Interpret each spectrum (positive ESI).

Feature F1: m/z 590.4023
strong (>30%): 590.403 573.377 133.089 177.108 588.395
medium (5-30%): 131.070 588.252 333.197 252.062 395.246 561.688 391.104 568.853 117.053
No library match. No confident formula. Neutral losses: NH3 to 573.377. Small ions: 117.053 C5H9O3+. tR 225 s.

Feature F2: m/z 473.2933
strong (>30%): 133.086 [C6H13O3+] 177.112 [C8H17O4+] 89.059 [C4H9O2+]
medium (5-30%): 131.069 [C6H11O3+] 210.107 199.127 221.135 [C17H17+] 102.068 188.104 168.108 87.043 [C4H7O2+] 462.287 161.122 309.188 [C14H29O7+ (loss of C7H16O4)]
Ion formula probably C21H45O11+. tR 224 s.
Structure candidates for C21H44O11 [M+H]+, most likely first: COCCOCCOCCOCCOCCOCCOCCOCCOCCOCCO, p=0.38 | OCCCOCCOCCOCCOCCOCCOCCOCCOCCOCCO (in silico), p=0.04 | not listed, p=0.58

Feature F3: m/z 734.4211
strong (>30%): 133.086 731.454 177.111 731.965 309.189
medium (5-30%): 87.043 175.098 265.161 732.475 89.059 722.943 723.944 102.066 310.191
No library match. No confident formula. Small ions: 89.059 C4H9O2+, 87.043 C4H7O2+. tR 225 s.

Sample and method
Sample origin: Homo sapiens
Mass spectrometer: maXis
Preparation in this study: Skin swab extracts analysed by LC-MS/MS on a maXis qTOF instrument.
Material: skin swab extract
Study: skin swabs
Accession: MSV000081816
